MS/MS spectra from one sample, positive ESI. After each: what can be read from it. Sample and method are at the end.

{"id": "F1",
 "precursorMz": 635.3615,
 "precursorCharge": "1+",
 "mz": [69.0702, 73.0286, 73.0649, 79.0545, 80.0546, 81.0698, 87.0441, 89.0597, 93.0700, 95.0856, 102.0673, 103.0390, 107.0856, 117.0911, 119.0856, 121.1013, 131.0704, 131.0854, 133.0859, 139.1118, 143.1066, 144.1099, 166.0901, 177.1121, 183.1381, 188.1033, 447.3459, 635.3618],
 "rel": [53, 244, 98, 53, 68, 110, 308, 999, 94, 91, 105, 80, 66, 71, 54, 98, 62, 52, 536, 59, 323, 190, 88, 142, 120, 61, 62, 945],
 "assignment": ["C5H9+", "C3H5O2+", "C4H9O+", "C6H7+", "", "C6H9+", "C4H7O2+", "C4H9O2+", "C7H9+", "C7H11+", "", "C4H7O3+", "C8H11+", "C6H13O2+", "C9H11+", "C9H13+", "C6H11O3+", "C10H11+", "", "C9H15O+", "C8H15O2+", "", "", "C8H17O4+", "C11H19O2+", "", "", "precursor"]}
Call: C29H56NaO13+; most likely C29H56O13 as [M+Na]+. No structure assigned. This ion alone may not settle the call. Retention time: 278 s.

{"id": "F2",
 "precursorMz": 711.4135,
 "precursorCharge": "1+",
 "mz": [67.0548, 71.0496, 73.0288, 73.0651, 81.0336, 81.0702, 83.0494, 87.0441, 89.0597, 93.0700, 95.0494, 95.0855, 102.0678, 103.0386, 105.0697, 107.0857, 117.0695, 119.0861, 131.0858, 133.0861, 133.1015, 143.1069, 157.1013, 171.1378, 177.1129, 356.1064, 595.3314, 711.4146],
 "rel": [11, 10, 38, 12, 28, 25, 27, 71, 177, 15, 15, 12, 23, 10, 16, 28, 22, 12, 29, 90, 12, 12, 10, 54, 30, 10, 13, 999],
 "assignment": ["C5H7+", "C4H7O+", "C3H5O2+", "C4H9O+", "C5H5O+", "C6H9+", "C5H7O+", "C4H7O2+", "C4H9O2+", "C7H9+", "C6H7O+", "C7H11+", "", "C4H7O3+", "C8H9+", "C8H11+", "C9H9+", "C9H11+", "C10H11+", "", "", "C8H15O2+", "C12H13+", "C10H19O2+", "C8H17O4+", "", "C26H52NaO13+", "precursor"]}
Call: C32H64NaO15+; most likely C32H64O15 as [M+Na]+. No structure assigned. This ion alone may not settle the call. Retention time: 280 s.

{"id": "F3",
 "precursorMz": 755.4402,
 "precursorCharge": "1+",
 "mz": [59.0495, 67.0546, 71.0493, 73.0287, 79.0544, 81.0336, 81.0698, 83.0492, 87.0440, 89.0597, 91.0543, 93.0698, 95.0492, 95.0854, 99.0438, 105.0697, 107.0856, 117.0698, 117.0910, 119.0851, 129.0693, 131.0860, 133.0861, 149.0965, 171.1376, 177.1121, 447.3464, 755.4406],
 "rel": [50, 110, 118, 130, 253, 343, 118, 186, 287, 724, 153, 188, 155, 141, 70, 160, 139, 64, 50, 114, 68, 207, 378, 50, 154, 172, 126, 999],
 "assignment": ["C3H7O+", "C5H7+", "C4H7O+", "C3H5O2+", "C6H7+", "C5H5O+", "C6H9+", "C5H7O+", "C4H7O2+", "C4H9O2+", "C7H7+", "C7H9+", "C6H7O+", "C7H11+", "C5H7O2+", "C8H9+", "C8H11+", "C9H9+", "C6H13O2+", "C9H11+", "C10H9+", "C10H11+", "", "C10H13O+", "C10H19O2+", "C8H17O4+", "", "precursor"]}
Call: C34H68NaO16+; most likely C34H68O16 as [M+Na]+. No structure assigned. This ion alone may not settle the call. Retention time: 282 s.

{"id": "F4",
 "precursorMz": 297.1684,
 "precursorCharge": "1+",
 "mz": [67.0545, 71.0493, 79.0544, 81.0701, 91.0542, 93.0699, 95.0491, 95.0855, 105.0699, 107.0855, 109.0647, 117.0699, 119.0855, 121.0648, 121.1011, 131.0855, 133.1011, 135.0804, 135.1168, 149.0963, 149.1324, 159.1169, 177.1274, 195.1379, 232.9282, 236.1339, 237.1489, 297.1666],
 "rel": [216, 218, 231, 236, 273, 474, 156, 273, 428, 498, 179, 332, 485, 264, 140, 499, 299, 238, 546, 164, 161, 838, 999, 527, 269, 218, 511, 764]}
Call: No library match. Ranked ion formulas (unconfirmed): C16H25O5+ (92% of fragment height). Neutral losses: C6H10O5 to 135.1168. By mass alone: 159.1169 C12H15+, 149.1324 C11H17+, 149.0963 C10H13O+, 135.1168 C10H15+, 135.0804 C9H11O+, 131.0855 C10H11+, 121.1011 C9H13+, 121.0648 C8H9O+, 119.0855 C9H11+, 117.0699 C9H9+, 109.0647 C7H9O+, 107.0855 C8H11+, 105.0699 C8H9+, 95.0855 C7H11+, 95.0491 C6H7O+, 93.0699 C7H9+, 91.0542 C7H7+, 81.0701 C6H9+, 79.0544 C6H7+, 71.0493 C4H7O+, 67.0545 C5H7+. Often a marker: 91.0542 (benzyl or tropylium); isomers are possible. Retention time: 282 s.

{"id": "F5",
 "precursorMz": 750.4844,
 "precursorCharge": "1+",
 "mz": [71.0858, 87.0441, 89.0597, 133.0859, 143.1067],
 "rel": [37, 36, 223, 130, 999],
 "assignment": ["", "", "C4H9O2+", "", "C8H15O2+"]}
Call: C34H72NO16+; most likely C34H68O16 as [M+NH4]+. No structure assigned. Retention time: 281 s.
Ranked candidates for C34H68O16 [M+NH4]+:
  CCCCCC(=O)OCCOCCOCCOCCOCCOCCOCCOCCOCCOCCOCCOCCOCCOCCO (in silico) 20%
  other 80%

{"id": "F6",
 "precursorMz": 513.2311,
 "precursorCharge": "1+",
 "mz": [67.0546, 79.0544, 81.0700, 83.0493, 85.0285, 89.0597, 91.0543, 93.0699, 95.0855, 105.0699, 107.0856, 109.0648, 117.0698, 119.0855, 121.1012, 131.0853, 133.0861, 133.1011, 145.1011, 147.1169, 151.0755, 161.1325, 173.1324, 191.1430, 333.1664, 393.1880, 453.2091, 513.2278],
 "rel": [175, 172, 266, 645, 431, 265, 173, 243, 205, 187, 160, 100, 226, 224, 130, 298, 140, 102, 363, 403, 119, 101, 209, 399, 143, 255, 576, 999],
 "assignment": ["C5H7+", "C6H7+", "C6H9+", "C5H7O+", "C4H5O2+", "C4H9O2+", "C7H7+", "C7H9+", "C7H11+", "C8H9+", "C8H11+", "C7H9O+", "C9H9+", "C9H11+", "C9H13+", "C10H11+", "", "", "C11H13+", "C11H15+", "C9H11O2+", "C12H17+", "C13H17+", "C13H19O+", "C17H26NaO5+", "C19H30NaO7+", "C21H34NaO9+ (loss of C2H4O2)", "precursor"]}
Call: C23H38NaO11+; most likely C23H38O11 as [M+Na]+. No structure assigned. This ion alone may not settle the call. Retention time: 279 s.

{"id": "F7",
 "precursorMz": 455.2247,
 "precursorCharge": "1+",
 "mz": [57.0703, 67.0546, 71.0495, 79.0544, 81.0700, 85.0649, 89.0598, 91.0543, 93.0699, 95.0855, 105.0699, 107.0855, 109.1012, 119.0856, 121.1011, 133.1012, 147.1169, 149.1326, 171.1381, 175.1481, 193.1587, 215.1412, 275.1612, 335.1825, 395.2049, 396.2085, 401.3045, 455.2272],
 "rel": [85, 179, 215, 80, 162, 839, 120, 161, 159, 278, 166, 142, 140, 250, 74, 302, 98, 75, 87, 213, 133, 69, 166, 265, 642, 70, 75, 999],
 "assignment": ["C4H9+", "C5H7+", "C4H7O+", "C6H7+", "C6H9+", "C5H9O+", "C4H9O2+", "C7H7+", "C7H9+", "C7H11+", "C8H9+", "C8H11+", "C8H13+", "C9H11+", "C9H13+", "", "C11H15+", "C11H17+", "C10H19O2+", "C13H19+", "C13H21O+", "C13H20NaO+", "C15H24NaO3+", "C17H28NaO5+", "C19H32NaO7+ (loss of C2H4O2)", "", "", "precursor"]}
Call: C21H36NaO9+; most likely C21H36O9 as [M+Na]+. No structure assigned. Retention time: 285 s.

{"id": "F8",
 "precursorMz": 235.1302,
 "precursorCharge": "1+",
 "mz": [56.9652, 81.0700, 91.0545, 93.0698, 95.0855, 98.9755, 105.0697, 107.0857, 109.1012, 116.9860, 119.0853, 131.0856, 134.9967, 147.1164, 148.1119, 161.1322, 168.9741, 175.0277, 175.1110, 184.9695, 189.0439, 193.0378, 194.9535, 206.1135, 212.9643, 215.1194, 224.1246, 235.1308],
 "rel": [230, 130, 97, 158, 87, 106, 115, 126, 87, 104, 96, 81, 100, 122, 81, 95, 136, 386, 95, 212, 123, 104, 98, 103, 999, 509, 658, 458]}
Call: Ion formula probably C12H20NaO3+. A better scan would help confirm this. Some main peaks are unassigned, so the spectrum may be mixed. Retention time: 284 s.

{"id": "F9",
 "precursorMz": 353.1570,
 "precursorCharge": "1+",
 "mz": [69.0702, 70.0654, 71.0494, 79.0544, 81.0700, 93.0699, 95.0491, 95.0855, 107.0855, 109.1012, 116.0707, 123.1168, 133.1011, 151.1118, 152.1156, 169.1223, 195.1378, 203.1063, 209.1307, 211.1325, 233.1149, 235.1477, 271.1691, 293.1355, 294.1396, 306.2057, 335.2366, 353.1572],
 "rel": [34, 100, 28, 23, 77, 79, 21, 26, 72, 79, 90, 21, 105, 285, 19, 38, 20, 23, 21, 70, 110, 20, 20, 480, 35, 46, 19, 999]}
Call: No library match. Formula: undetermined. Neutral losses: C2H4O2 to 293.1355. By mass alone: 169.1223 C10H17O2+, 151.1118 C10H15O+, 116.0707 C5H10NO2+, 109.1012 C8H13+, 107.0855 C8H11+, 95.0855 C7H11+, 93.0699 C7H9+, 81.0700 C6H9+, 71.0494 C4H7O+, 70.0654 C4H8N+, 69.0702 C5H9+. Often a marker: 70.0654 (proline immonium); isomers are possible. Retention time: 279 s.

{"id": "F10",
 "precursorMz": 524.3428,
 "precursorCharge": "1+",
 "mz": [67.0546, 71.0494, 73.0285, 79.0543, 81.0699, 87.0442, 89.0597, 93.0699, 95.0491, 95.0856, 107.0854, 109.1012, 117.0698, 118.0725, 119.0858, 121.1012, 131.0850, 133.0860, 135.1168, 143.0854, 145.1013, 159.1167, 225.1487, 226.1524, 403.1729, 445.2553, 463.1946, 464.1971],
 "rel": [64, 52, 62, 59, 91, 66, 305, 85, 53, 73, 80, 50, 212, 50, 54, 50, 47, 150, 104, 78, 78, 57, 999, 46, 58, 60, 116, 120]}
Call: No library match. Ranked ion formulas (unconfirmed): C25H50NO10+ (83% of fragment height). If right, neutral C25H46O10, [M+NH4]+. Assuming C25H50NO10+: main product ions: 225.1487 C13H21O3+, 159.1167 C12H15+, 145.1013 C11H13+, 143.0854 C11H11+, 135.1168 C10H15+, 131.0850 C10H11+, 121.1012 C9H13+, 119.0858 C9H11+, 117.0698 C9H9+, 109.1012 C8H13+, 107.0854 C8H11+, 95.0856 C7H11+, 95.0491 C6H7O+, 93.0699 C7H9+, 89.0597 C4H9O2+, 87.0442 C4H7O2+, 81.0699 C6H9+, 79.0543 C6H7+, 73.0285 C3H5O2+, 71.0494 C4H7O+, 67.0546 C5H7+. Retention time: 281 s.

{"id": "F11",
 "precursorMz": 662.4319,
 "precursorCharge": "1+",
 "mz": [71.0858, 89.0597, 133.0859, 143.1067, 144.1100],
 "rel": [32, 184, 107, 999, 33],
 "assignment": ["", "C4H9O2+ (*CCOCCO)", "", "C8H15O2+ (*CCOC(=O)CCCCC)", ""]}
Call: Likely CCCCCC(=O)OCCOCCOCCOCCOCCOCCOCCOCCOCCOCCOCCOCCO (C30H60O14, [M+NH4]+). Retention time: 278 s.
Ranked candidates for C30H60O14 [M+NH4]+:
  CCCCCC(=O)OCCOCCOCCOCCOCCOCCOCCOCCOCCOCCOCCOCCO 74%
  other 26%

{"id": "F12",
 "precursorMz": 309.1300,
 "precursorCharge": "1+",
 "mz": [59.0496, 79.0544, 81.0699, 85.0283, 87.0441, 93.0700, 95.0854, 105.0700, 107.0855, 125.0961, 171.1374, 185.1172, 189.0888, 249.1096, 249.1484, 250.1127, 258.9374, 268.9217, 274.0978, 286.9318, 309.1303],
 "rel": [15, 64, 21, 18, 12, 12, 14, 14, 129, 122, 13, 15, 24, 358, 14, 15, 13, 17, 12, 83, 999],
 "assignment": ["C3H7O+", "C6H7+", "C6H9+", "C4H5O2+", "", "", "", "", "C8H11+", "C8H13O+", "", "C10H17O3+", "C10H14NaO2+", "C12H18NaO4+ (loss of C2H4O2)", "", "", "", "", "", "", "precursor"]}
Call: C14H22NaO6+; most likely C14H22O6 as [M+Na]+. No structure assigned. A better scan would help confirm this. Retention time: 279 s.

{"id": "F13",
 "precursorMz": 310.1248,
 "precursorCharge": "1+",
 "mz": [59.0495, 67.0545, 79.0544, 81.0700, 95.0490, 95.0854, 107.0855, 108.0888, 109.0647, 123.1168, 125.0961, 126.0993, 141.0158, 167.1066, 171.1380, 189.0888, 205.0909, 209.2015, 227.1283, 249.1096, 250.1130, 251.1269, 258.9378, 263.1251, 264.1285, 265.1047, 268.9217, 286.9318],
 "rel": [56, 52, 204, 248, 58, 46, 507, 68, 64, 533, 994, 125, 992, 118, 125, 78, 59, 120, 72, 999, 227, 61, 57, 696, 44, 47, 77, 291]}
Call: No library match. Formula: undetermined. By mass alone: 171.1380 C10H19O2+, 125.0961 C8H13O+, 123.1168 C9H15+, 109.0647 C7H9O+, 107.0855 C8H11+, 95.0490 C6H7O+, 81.0700 C6H9+, 79.0544 C6H7+, 67.0545 C5H7+, 59.0495 C3H7O+. Retention time: 282 s.

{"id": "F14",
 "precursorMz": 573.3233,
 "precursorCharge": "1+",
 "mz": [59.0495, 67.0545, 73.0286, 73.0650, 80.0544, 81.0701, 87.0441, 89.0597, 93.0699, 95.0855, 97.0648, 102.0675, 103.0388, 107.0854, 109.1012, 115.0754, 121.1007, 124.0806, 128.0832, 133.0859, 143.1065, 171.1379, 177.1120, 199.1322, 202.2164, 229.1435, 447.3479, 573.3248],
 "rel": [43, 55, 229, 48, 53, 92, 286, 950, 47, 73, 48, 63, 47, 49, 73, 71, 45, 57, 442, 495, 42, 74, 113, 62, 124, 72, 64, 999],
 "assignment": ["C3H7O+", "C5H7+", "C3H5O2+", "C4H9O+", "", "C6H9+", "C4H7O2+", "C4H9O2+", "C7H9+", "C7H11+", "C6H9O+", "", "C4H7O3+", "C8H11+", "C8H13+", "C6H11O2+", "C9H13+", "", "", "", "C8H15O2+", "C10H19O2+", "C8H17O4+", "C11H19O3+", "", "C12H21O4+", "", "precursor"]}
Call: C27H50NaO11+; most likely C27H50O11 as [M+Na]+. No structure assigned. This ion alone may not settle the call. Retention time: 283 s.

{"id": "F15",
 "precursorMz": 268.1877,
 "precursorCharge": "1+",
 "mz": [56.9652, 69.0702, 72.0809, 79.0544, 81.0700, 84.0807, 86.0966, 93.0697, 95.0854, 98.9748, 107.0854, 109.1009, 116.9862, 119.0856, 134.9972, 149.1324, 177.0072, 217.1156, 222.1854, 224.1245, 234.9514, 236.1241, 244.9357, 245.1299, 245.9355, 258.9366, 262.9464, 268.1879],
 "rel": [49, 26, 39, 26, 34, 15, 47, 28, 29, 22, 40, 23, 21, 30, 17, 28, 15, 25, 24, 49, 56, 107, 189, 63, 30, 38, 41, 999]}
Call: The ion is C13H27NNaO3+. This ion alone may not settle the call. Retention time: 285 s.

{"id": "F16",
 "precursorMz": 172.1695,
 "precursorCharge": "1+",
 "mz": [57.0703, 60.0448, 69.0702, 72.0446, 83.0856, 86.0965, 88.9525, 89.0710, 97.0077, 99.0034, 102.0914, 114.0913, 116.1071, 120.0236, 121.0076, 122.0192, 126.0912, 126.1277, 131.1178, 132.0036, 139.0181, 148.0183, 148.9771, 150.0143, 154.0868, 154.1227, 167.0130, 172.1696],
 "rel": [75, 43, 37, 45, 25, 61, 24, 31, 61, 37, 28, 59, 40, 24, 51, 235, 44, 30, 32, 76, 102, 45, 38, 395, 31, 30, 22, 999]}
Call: C10H22NO+; most likely C10H21NO as [M+H]+. No structure assigned. Retention time: 279 s.

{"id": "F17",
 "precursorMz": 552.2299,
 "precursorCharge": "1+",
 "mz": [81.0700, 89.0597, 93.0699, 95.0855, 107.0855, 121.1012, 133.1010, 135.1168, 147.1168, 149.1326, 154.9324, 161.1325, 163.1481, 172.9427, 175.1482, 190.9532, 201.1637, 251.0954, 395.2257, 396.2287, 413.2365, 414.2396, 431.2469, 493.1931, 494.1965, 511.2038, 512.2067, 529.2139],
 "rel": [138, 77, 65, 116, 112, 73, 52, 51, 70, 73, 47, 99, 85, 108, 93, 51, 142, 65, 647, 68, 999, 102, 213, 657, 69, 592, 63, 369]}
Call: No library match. Formula: undetermined. By mass alone: 163.1481 C12H19+, 161.1325 C12H17+, 149.1326 C11H17+, 147.1168 C11H15+, 135.1168 C10H15+, 121.1012 C9H13+, 107.0855 C8H11+, 95.0855 C7H11+, 93.0699 C7H9+, 89.0597 C4H9O2+, 81.0700 C6H9+. Retention time: 280 s.

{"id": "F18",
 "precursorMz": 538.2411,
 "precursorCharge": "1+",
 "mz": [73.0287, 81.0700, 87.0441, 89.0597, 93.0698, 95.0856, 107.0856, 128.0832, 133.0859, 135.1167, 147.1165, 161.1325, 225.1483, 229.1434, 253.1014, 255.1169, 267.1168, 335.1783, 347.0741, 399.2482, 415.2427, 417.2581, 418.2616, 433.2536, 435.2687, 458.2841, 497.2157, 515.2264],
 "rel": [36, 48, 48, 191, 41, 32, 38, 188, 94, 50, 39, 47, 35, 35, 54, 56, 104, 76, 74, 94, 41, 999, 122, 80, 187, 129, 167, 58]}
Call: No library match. Formula: undetermined. Neutral losses: SO3 to 458.2841. By mass alone: 89.0597 C4H9O2+. Often a marker: 89.0597 (polyethylene glycol unit); isomers are possible. Retention time: 280 s.

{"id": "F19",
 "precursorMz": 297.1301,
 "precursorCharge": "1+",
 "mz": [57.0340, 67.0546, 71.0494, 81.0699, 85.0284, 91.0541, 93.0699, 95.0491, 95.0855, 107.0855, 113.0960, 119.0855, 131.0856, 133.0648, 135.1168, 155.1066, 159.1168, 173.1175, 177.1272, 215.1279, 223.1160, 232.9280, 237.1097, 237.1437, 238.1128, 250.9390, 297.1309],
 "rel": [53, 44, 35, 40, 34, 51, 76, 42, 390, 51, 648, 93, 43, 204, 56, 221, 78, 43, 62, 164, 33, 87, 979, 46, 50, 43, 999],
 "assignment": ["C3H5O+", "C5H7+", "", "C6H9+", "", "C7H7+", "C7H9+", "C6H7O+", "C7H11+", "C8H11+", "C7H13O+", "C9H11+", "C10H11+", "C9H9O+", "C10H15+", "C9H15O2+", "C12H15+", "C9H17O3+", "C12H17O+", "C11H19O4+ (loss of C2H3NaO2)", "", "", "C11H18NaO4+ (loss of C2H4O2)", "", "", "", "precursor"]}
Call: Ion formula probably C13H22NaO6+. This ion alone may not settle the call. Retention time: 278 s.

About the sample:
Source: Homo sapiens
Mass spectrometer: Q Exactive
Study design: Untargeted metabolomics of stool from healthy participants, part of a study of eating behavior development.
Material: stool
Method: C18 RP-UHPLC, Q Exactive, positive mode
Clinical group: healthy
Extract: ethanol-water (9:1)
Project: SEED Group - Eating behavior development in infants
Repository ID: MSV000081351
